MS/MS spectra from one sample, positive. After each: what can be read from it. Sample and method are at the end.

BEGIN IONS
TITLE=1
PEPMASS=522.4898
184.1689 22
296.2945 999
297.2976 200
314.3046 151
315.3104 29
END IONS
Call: Tentative composition C33H64NO3+. This scan alone may not settle the call. It comes off at 470 s.
Assigned peaks: 296.2945 C19H38NO+; 314.3046 C19H40NO2+

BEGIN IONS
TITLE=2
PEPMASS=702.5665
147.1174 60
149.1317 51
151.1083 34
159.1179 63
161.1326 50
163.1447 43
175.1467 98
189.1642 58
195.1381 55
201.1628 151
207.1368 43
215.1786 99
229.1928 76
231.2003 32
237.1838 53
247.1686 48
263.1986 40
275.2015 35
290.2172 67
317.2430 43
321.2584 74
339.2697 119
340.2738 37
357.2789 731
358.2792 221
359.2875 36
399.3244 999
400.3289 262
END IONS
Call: By mass alone: 161.1326 C12H17+, 149.1317 C11H17+. Formula: undetermined. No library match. It comes off at 458 s.

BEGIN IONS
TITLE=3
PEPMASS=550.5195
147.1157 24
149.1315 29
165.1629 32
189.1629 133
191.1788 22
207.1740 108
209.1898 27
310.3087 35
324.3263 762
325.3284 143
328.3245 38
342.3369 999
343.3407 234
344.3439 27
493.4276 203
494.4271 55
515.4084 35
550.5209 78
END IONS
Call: Ranked ion formulas (unconfirmed): C35H68NO3+ (score 0.74, explains 58%). Top candidate: [M+H]+ of C35H67NO3. Assuming C35H68NO3+: main product ions: 342.3369 C21H44NO2+, 324.3263 C21H42NO+, 207.1740 C14H23O+, 189.1629 C14H21+. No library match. It comes off at 438 s.

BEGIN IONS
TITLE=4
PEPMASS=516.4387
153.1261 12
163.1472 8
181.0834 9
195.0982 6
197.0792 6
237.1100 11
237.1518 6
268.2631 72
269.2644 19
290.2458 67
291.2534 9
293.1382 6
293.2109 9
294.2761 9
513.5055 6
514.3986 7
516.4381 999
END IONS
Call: Tentative composition C31H59NNaO3+. Another ion of the same compound would help confirm this. It comes off at 422 s.
Assigned peaks: 153.1261 C10H17O+; 163.1472 C12H19+; 181.0834 C8H14NaO3+; 195.0982 C9H16NaO3+; 268.2631 C17H34NO+; 293.2109 C18H29O3+; 294.2761 C17H37NNaO+; 516.4381 C31H59NNaO3+ (precursor)

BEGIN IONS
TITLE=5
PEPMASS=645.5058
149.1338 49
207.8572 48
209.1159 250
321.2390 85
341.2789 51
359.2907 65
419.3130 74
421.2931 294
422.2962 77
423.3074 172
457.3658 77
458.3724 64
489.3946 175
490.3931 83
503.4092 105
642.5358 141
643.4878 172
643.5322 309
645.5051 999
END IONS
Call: Tentative composition C38H70NaO6+. This scan alone may not settle the call. It comes off at 448 s.
Candidates for C38H70O6 [M+Na]+, with the chance of each: CCCCCCC(O)CC=CCCCCCCCC(=O)OCCOC(=O)CCCCCCCC=CCC(O)CCCCCC (0.15); not listed (0.85)
Assigned peaks: 209.1159 C12H17O3+; 321.2390 C18H34NaO3+; 359.2907 C22H40NaO2+; 419.3130 C24H44NaO4+; 421.2931 C25H41O5+; 423.3074 C23H44NaO5+; 457.3658 C28H50NaO3+ (loss of C10H20O3); 503.4092 C32H55O4+ (loss of C6H15NaO2); 645.5051 C38H70NaO6+ (precursor)

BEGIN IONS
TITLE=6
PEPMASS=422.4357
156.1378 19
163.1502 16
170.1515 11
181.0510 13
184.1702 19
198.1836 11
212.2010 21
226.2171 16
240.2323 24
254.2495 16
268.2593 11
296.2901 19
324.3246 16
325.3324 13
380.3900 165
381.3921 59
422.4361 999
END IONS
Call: Tentative composition C28H56NO+. It comes off at 448 s.

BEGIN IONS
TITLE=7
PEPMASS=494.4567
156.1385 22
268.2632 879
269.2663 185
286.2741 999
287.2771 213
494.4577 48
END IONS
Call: Tentative composition C31H60NO3+. It comes off at 420 s.
Assigned peaks: 268.2632 C17H34NO+; 286.2741 C17H36NO2+; 494.4577 C31H60NO3+ (precursor)

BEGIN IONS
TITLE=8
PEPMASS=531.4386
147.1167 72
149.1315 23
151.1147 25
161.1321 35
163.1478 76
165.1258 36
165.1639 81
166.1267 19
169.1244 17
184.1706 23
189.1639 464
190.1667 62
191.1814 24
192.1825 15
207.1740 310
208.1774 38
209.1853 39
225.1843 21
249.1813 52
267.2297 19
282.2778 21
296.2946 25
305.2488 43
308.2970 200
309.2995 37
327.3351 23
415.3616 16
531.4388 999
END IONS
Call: Tentatively 8-[(Z)-hexadec-9-enoyl]oxyhexadecanoic acid, CCCCCCC=CCCCCCCCC(=O)OC(CCCCCCCC)CCCCCCC(=O)O or a related isomer (C32H60O4, [M+Na]+). Class: Fatty Acyls. Another ion of the same compound would help confirm this. It comes off at 433 s.
Assigned peaks: 147.1167 C11H15+; 149.1315 C11H17+; 161.1321 C12H17+; 163.1478 C12H19+; 165.1639 C12H21+; 189.1639 C14H21+; 207.1740 C14H23O+; 225.1843 C14H25O2+; 249.1813 C14H26NaO2+; 267.2297 C15H32NaO2+; 531.4388 C32H60NaO4+ (precursor)

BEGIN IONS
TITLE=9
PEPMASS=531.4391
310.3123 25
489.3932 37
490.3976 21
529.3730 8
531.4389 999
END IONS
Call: Tentative composition C32H60NaO4+. This scan alone may not settle the call. It comes off at 463 s.

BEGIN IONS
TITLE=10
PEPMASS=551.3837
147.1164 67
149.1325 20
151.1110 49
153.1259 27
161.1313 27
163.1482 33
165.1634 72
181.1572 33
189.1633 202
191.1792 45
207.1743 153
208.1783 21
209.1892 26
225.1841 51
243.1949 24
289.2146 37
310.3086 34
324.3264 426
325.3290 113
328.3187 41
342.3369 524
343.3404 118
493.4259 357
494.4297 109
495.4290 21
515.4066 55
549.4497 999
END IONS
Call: By mass alone: 165.1634 C12H21+, 147.1164 C11H15+. Formula: undetermined. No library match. It comes off at 436 s.

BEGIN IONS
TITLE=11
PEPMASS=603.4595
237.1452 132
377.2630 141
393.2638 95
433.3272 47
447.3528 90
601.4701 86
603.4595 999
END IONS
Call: The ion is C35H64NaO6+. This scan alone may not settle the call. It comes off at 461 s.

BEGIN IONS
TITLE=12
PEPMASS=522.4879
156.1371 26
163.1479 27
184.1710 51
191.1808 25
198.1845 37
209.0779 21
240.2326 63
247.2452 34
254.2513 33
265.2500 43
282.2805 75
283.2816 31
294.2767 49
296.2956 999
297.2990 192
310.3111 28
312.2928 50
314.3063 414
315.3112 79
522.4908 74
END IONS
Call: Tentative composition C33H64NO3+. This scan alone may not settle the call. It comes off at 437 s.

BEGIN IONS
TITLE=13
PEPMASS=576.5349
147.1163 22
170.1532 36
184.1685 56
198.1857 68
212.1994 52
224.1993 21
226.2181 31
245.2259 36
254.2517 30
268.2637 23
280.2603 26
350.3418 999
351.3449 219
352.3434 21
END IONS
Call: Ranked ion formulas (unconfirmed): C37H70NO3+ (score 0.71, explains 49%). Top candidate: [M+H]+ of C37H69NO3. Assuming C37H70NO3+: peaks explained: 350.3418 C23H44NO+, 212.1994 C13H26NO+, 198.1857 C12H24NO+, 184.1685 C11H22NO+. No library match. It comes off at 447 s.

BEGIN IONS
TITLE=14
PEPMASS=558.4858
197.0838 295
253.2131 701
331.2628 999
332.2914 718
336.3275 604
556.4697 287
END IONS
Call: Tentative composition C34H65NNaO3+. Another ion of the same compound would help confirm this. It comes off at 471 s.

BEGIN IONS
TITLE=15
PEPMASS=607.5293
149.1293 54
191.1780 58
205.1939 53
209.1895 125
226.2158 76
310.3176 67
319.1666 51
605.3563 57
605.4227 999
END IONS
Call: Tentative composition C38H71O5+. This scan alone may not settle the call. It comes off at 443 s.

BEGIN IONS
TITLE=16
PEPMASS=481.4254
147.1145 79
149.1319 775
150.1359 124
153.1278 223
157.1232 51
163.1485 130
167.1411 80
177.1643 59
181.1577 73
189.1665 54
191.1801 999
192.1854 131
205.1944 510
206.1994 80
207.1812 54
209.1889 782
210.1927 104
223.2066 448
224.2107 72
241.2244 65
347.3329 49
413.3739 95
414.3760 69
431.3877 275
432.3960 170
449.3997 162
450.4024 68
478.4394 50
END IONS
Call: The ion is C30H57O4+. This scan alone may not settle the call. It comes off at 441 s.
Assigned peaks: 149.1319 C11H17+; 153.1278 C10H17O+; 163.1485 C12H19+; 177.1643 C13H21+; 181.1577 C12H21O+; 205.1944 C15H25+; 209.1889 C14H25O+; 431.3877 C29H51O2+ (loss of CH6O2); 432.3960 C29H52O2+•

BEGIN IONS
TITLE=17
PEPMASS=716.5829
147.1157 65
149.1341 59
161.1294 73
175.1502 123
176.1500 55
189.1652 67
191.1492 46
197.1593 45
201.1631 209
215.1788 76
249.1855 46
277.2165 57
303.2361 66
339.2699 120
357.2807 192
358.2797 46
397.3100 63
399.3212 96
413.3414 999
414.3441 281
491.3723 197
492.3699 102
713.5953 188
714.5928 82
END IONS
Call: Tentative composition C44H78NO6+. It comes off at 471 s.
Assigned peaks: 147.1157 C11H15+; 201.1631 C15H21+; 215.1788 C16H23+; 277.2165 C18H29O2+; 397.3100 C27H41O2+; 413.3414 C28H45O2+; 491.3723 C30H51O5+

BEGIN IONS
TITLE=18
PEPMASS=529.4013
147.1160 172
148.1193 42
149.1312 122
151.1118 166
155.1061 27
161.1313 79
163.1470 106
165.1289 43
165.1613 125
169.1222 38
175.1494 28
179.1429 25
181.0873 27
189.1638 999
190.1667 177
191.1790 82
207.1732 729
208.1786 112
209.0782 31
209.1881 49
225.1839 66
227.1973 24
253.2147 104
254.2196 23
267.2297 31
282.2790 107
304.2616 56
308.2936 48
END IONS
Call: By mass alone: 151.1118 C10H15O+, 147.1160 C11H15+. Formula: undetermined. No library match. It comes off at 436 s.

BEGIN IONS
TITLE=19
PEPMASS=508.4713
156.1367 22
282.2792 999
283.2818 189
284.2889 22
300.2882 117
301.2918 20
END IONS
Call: Ion C32H62NO3+, likely [M+H]+ of C32H61NO3; structure open. It comes off at 455 s.
Assigned peaks: 282.2792 C18H36NO+; 300.2882 C18H38NO2+

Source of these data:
MS platform: maXis
Study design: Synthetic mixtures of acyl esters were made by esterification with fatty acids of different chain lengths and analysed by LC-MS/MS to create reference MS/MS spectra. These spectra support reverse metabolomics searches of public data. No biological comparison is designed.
This injection: method: LC-MS/MS, maXis Q-ToF, positive mode; material: synthetic acyl ester mixture with fatty acid C14:1; run type: standard
Project: Synthetic mixtures of acyl esters
Accession: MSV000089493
